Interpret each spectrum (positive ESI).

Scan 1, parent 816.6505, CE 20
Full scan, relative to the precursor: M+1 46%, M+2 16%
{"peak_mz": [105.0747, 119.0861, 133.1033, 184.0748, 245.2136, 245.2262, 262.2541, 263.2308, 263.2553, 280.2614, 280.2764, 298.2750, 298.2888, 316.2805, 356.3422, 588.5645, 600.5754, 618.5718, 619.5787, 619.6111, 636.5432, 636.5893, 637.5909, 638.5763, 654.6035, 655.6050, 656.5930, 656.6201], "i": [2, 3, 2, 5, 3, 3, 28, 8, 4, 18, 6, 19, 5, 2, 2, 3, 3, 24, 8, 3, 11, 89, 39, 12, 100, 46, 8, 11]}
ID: Tentatively the lipid HexCer 40:1;O4 (C46H89NO10, [M+H]+). (p = 0.64). Eluted at 4.8 min.
Peaks: 184.0748 = C12H10NO+; 262.2541 = C18H32N+; 280.2614 = C18H34NO+; 298.2750 = C18H36NO2+; 618.5718 = C36H76NO6+; 619.5787 = C44H75O+; 636.5432 = C35H74NO8+; 636.5893 = C40H78NO4+; 638.5763 = C39H76NO5+; 654.6035 = C40H80NO5+; 656.5930 = C43H78NO3+; 656.6201 = C40H82NO5+

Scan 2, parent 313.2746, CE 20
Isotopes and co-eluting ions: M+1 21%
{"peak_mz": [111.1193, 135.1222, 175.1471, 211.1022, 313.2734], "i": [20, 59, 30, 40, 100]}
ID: Composition C19H37O3+; not identified further. May be an in-source fragment. Much of the strong signal is not assigned to this ion. Eluted at 5.1 min.

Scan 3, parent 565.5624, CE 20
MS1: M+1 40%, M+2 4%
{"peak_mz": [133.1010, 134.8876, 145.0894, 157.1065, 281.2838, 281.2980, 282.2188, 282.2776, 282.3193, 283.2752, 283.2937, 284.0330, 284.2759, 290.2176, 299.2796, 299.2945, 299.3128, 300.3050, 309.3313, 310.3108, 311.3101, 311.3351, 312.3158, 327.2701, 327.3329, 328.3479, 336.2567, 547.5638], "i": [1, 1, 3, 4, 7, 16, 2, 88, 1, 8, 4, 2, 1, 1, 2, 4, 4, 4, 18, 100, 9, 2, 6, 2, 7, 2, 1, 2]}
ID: Likely N-[2-(hexadecanoylamino)ethyl]octadecanamide, CCCCCCCCCCCCCCCCCC(=O)NCCNC(=O)CCCCCCCCCCCCCCC or a close isomer (C36H72N2O2, [M+H]+). (p = 0.71). Eluted at 5.2 min.
Structure candidates for C36H72N2O2 [M+H]+, most likely first: N-[2-(hexadecanoylamino)ethyl]octadecanamide, CCCCCCCCCCCCCCCCCC(=O)NCCNC(=O)CCCCCCCCCCCCCCC 0.71; none of these 0.29
Peaks: 281.2838 = C19H37O+; 281.2980 = C18H37N2+; 282.2776 = C18H36NO+; 283.2752 = C17H35N2O+; 299.2945 = C19H39O2+; 310.3108 = C20H40NO+

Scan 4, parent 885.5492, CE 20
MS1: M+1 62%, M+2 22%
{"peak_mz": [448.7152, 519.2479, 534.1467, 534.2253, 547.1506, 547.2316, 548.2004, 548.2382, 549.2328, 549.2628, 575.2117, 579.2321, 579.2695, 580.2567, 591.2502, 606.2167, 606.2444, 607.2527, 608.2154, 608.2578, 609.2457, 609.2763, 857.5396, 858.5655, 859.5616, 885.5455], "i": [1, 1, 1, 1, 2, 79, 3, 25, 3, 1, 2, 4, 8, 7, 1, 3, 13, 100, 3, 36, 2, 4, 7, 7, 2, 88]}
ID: Likely formula C55H72N4O6 ([M+H]+, ion C55H73N4O6+). (p = 0.89). Eluted at 5.2 min.
Structure candidates for C55H72N4O6 [M+H]+, most likely first: C=CC1=C(C)C2=NC1=CC1=NC(=C(CC)C1=CO)C=c1[nH]c3c(c1C)C(=O)C(C(=O)OC)C=3C1=NC(=C2)C(C)C1CCC(=O)OCC=C(C)CCCC(C)CCCC(C)CCCC(C)C 0.30; C=CC1=C(C)C2=NC1=CC1=NC(=CC3=NC4=C(C5=NC(=C2)C(C)C5CCC(=O)OCC=C(C)CCCC(C)CCCC(C)CCCC(C)C)C(O)(C(=O)OC)C(=O)C4=C3C)C(CC)=C1C 0.07; C=CC1=C2C=C3N=C(C=c4[nH]c5c(c4C)C(=O)C(C(=O)OC)C=5C4=NC(=CC(=N2)C1=CO)C(C)C4CCC(=O)OCC=C(C)CCCC(C)CCCC(C)CCCC(C)C)C(CC)=C3C 0.04; none of these 0.59
Peaks: 547.2316 = C33H31N4O4+; 548.2382 = C35H34NO5+; 579.2695 = C37H39O6+; 607.2527 = C35H35N4O6+; 885.5455 = C55H73N4O6+ (precursor)

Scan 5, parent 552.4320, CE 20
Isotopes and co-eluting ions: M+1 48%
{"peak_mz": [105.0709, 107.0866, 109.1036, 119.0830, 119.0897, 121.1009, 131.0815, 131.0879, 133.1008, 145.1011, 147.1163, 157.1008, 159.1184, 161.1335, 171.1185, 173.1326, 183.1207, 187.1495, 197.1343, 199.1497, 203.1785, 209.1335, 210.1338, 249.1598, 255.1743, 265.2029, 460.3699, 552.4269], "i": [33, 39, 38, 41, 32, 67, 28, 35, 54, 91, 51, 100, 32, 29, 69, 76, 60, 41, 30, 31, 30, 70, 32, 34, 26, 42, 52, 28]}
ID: By mass alone: 107.0866 C8H11+. Eluted at 5.4 min.

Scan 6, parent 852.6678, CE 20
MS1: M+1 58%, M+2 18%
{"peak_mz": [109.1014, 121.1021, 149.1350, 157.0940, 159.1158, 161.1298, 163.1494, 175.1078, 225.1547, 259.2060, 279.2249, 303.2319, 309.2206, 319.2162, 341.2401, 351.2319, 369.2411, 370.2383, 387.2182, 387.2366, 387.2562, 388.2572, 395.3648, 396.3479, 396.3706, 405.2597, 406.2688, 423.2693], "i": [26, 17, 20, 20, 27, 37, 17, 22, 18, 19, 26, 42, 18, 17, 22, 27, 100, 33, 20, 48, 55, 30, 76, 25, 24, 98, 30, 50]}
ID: Ion formula probably C53H90NO7+. (p = 0.58). Eluted at 5.4 min.
Peaks: 109.1014 = C8H13+; 159.1158 = C12H15+; 163.1494 = C12H19+; 259.2060 = C18H27O+; 303.2319 = C20H31O2+; 309.2206 = C22H29O+; 351.2319 = C24H31O2+; 369.2411 = C24H33O3+; 370.2383 = C23H32NO3+; 387.2182 = C23H31O5+; 387.2366 = C20H35O7+; 395.3648 = C29H47+; 396.3479 = C24H46NO3+

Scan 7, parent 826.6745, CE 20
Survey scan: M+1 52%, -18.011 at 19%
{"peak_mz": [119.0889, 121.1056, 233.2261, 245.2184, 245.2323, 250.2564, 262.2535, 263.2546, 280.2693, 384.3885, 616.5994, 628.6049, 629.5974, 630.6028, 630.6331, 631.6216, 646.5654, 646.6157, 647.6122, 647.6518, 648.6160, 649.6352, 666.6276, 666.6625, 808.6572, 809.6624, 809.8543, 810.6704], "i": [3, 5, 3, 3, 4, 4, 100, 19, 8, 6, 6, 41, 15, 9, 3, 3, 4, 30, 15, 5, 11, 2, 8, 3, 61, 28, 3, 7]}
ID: Tentatively the lipid HexCer 42:2;O3 (C48H91NO9, [M+H]+). (p = 0.59). Eluted at 5.4 min.
Peaks: 262.2535 = C18H32N+; 616.5994 = C41H78NO2+; 628.6049 = C42H78NO2+; 629.5974 = C46H77+; 646.5654 = C37H76NO7+; 646.6157 = C42H80NO3+; 647.6122 = C46H79O+; 647.6518 = C47H83+; 808.6572 = C48H90NO8+ loss of H2O

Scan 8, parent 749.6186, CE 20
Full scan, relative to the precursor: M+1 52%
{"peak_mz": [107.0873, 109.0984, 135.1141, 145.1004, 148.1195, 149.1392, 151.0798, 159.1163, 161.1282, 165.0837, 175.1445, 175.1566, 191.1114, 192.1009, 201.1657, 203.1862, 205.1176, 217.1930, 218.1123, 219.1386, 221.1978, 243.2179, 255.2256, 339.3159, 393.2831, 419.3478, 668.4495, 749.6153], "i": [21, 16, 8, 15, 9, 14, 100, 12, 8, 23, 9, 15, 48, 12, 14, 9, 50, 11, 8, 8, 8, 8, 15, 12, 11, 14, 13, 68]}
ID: Ion formula probably C53H81O2+. A better scan would help confirm this. Much of the strong signal is not assigned to this ion. Eluted at 5.5 min.

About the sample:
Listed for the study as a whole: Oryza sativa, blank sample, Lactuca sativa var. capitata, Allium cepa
MS platform: Waters Xevo G2 Q-Tof
Run details: growth med: soil (promix and vermiculite); cultivar: Kintaro; tissue: leaf, stem
Project: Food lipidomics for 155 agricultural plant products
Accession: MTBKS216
